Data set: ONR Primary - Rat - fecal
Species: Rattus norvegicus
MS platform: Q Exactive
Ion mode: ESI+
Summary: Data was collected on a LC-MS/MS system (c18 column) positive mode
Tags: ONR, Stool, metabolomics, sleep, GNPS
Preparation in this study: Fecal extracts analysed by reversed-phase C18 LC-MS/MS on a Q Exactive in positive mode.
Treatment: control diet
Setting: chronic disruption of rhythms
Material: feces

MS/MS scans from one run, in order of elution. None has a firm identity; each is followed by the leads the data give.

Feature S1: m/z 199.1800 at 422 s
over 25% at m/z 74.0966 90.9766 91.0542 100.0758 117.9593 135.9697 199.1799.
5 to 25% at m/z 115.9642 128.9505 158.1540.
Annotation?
Tentative composition C11H23N2O+. This scan alone may not settle the call.

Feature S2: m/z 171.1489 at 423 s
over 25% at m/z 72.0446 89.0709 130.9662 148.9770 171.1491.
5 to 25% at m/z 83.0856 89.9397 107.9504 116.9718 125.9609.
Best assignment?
Tentative composition C9H19N2O+.

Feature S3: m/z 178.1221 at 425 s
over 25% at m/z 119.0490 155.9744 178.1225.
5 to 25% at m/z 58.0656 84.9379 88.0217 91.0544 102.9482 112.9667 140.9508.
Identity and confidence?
Ion formula C11H16NO+; adduct and structure open.

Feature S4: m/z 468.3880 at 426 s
over 25% at m/z 57.0703 [C4H9+] 89.0597 133.0860.
5 to 25% at m/z 70.0654 71.0858 [C5H11+] 85.1012 [C6H13+] 155.8602 177.1120 182.0799 239.0818.
Identity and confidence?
[M+NH4]+ of C24H50O7; a weak lead is Hexaethylene glycol monododecyl ether, CCCCCCCCCCCCOCCOCCOCCOCCOCCOCCO or something close to it. Likely class: Organooxygen compounds. Estimated probability 0.53.
Candidates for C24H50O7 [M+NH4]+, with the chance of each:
- Hexaethylene glycol monododecyl ether, CCCCCCCCCCCCOCCOCCOCCOCCOCCOCCO, p=0.53
- something else, p=0.47

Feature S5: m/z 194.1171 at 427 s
over 25% at m/z 135.0439 [C8H7O2+] 194.1173 [C11H16NO2+ precursor].
5 to 25% at m/z 58.0656 [C3H8N+] 71.9520 112.9668 148.9770.
up to 5% at m/z 107.0489 [C7H7O+] 112.9784 130.9772 136.0477.
Which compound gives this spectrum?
Ion C11H16NO2+, likely [M]+ of C11H16NO2; structure open. Estimated probability 0.73.
Candidates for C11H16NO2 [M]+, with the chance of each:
- (4-carboxyphenyl)methyl-trimethylazanium, C[N+](C)(C)Cc1ccc(C(=O)O)cc1, p=0.53
- something else, p=0.47

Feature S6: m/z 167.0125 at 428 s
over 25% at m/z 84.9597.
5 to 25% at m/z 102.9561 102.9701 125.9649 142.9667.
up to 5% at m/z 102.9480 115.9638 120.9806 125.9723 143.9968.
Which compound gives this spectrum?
Likely inorganic or metal-containing ion. Estimated probability 0.80.

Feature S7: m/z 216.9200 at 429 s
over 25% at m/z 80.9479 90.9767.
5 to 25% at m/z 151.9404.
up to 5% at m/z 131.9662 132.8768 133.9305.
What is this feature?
Likely inorganic or metal-containing ion. Estimated probability 0.80.

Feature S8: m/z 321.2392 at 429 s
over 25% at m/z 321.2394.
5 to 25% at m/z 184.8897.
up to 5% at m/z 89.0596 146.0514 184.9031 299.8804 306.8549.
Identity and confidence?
Ion formula C18H34NaO3+; adduct and structure open. This ion alone may not settle the call.

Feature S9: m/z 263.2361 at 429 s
over 25% at m/z 57.0703 [C4H9+] 67.0544 [C5H7+] 81.0699 [C6H9+] 95.0855 [C7H11+] 109.1011 [C8H13+] 161.1326 [C12H17+] 245.2266 [C18H29+] 263.2365 [C18H31O+ precursor].
5 to 25% at m/z 107.0852 [C8H11+] 133.1012 [C10H13+].
Which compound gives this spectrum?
Ion formula C18H31O+; adduct and structure open. Likely class: Fatty Acyls. Estimated probability 1.00.

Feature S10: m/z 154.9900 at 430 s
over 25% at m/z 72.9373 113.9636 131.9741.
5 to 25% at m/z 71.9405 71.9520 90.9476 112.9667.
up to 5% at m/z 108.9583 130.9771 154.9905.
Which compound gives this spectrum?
Likely inorganic or metal-containing ion. Estimated probability 0.80.

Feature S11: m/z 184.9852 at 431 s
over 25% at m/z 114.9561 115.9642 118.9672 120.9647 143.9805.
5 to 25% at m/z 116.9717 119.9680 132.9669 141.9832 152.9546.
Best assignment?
Likely inorganic or metal-containing ion. Estimated probability 0.80.

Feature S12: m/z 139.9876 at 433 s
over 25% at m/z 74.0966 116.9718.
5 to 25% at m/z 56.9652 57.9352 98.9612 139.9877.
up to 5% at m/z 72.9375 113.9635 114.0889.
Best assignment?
Likely inorganic or metal-containing ion. This scan alone may not settle the call. Estimated probability 0.78.

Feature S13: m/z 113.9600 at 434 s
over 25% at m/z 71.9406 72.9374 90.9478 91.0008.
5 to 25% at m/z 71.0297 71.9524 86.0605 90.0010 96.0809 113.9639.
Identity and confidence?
Likely inorganic or metal-containing ion. This scan alone may not settle the call. Estimated probability 0.76.

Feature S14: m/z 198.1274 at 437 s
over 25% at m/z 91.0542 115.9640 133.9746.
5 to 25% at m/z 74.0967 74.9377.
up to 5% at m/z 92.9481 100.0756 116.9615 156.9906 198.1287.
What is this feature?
Ion formula C14H16N+; adduct and structure open. Much of the strong signal is not assigned to this ion.

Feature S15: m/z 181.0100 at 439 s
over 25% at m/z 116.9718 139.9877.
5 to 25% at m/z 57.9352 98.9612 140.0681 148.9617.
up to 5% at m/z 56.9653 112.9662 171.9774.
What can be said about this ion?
Likely inorganic or metal-containing ion. Estimated probability 0.80.

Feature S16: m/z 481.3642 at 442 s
over 25% at m/z 481.3669 [C30H50NaO3+ precursor].
5 to 25% at m/z 191.1039 [C10H16NaO2+] 329.2459.
up to 5% at m/z 70.0774 89.0598 163.0195 188.8762 249.0151 313.2480.
What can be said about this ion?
Tentative composition C30H50NaO3+. Estimated probability 0.71.

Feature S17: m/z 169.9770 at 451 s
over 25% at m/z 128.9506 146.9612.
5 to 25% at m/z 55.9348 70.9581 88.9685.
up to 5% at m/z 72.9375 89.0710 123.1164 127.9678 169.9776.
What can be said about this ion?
Likely inorganic or metal-containing ion. Estimated probability 0.80.

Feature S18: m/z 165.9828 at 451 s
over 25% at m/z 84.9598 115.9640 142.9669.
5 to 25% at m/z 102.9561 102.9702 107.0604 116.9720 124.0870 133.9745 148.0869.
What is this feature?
Likely inorganic or metal-containing ion. Estimated probability 0.80.

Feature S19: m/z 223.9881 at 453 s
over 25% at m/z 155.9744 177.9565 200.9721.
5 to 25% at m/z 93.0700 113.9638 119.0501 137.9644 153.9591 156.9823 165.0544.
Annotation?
Likely inorganic or metal-containing ion. Estimated probability 0.80.

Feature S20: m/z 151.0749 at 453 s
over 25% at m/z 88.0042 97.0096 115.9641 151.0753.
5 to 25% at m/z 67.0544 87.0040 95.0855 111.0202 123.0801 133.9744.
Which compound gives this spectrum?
Ion formula C9H11O2+; adduct and structure open. This scan alone may not settle the call. Much of the strong signal is not assigned to this ion.

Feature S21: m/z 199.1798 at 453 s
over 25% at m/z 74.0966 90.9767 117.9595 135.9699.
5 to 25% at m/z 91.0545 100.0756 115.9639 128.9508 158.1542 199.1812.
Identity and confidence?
Tentative composition C11H23N2O+. This scan alone may not settle the call. Much of the strong signal is not assigned to this ion.

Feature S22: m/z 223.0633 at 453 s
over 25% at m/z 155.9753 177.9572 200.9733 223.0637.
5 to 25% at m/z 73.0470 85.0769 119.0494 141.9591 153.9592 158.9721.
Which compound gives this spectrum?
Likely inorganic or metal-containing ion. Estimated probability 0.80.

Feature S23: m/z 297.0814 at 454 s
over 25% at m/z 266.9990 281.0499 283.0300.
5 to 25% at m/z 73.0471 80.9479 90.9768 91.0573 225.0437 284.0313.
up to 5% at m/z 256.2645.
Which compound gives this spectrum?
Probably not a sample metabolite as such: iron adduct ion, FeC10H25O4S+. Estimated probability 0.68.

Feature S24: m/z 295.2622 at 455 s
over 25% at m/z 69.0702 [C5H9+] 81.0700 [C6H9+] 83.0857 [C6H11+] 90.9766 95.0855 [C7H11+] 97.1012 [C7H13+] 109.1012 [C8H13+] 121.1009 [C9H13+] 245.2261 [C18H29+] 263.2366 [C18H31O+].
What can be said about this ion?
A weak lead: FA 18:1;O methyl ester, C19H36O3, [M+H-H2O]+. Estimated probability 0.65.

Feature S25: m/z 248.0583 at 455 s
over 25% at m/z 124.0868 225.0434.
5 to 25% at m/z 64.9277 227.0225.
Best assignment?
Likely siloxane background ion. Estimated probability 0.95.

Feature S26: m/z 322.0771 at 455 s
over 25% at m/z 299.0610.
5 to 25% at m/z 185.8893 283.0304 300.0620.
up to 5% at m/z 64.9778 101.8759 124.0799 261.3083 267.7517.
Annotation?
Likely siloxane background ion. Estimated probability 0.95.

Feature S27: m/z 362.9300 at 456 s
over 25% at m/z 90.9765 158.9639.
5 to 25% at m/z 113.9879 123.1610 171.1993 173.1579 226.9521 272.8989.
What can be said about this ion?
Probably not a sample metabolite as such: salt cluster ion, C2H9O10SNa6+. Estimated probability 0.97.

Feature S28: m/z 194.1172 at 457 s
over 25% at m/z 135.0439 [C8H7O2+] 194.1174 [C11H16NO2+ precursor].
5 to 25% at m/z 58.0655 [C3H8N+] 112.9667 130.9774 148.9768.
up to 5% at m/z 71.9406 71.9523 107.0493 [C7H7O+] 111.9682.
Identity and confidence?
Ion C11H16NO2+, likely [M]+ of C11H16NO2; structure open. Estimated probability 0.75.
Candidates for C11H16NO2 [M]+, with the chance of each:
- (4-carboxyphenyl)methyl-trimethylazanium, C[N+](C)(C)Cc1ccc(C(=O)O)cc1, p=0.53
- something else, p=0.47

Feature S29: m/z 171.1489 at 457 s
over 25% at m/z 72.0446 [C3H6NO+] 89.0709 [C3H9N2O+] 148.9769 171.1490 [C9H19N2O+ precursor].
5 to 25% at m/z 72.9373 83.0856 [C6H11+] 116.9718 125.9609 130.9660.
up to 5% at m/z 89.9398.
Annotation?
[M+H]+ of C9H18N2O; best candidate, uncertain: 3-Cyclohexyl-1,1-dimethylurea, CN(C)C(=O)NC1CCCCC1. Estimated probability 0.58.
Candidates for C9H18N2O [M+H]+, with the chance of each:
- 3-Cyclohexyl-1,1-dimethylurea, CN(C)C(=O)NC1CCCCC1, p=0.58
- something else, p=0.42

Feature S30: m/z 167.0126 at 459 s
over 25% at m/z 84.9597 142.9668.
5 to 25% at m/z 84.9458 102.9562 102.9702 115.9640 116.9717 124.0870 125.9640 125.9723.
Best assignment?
Likely inorganic or metal-containing ion. Estimated probability 0.80.
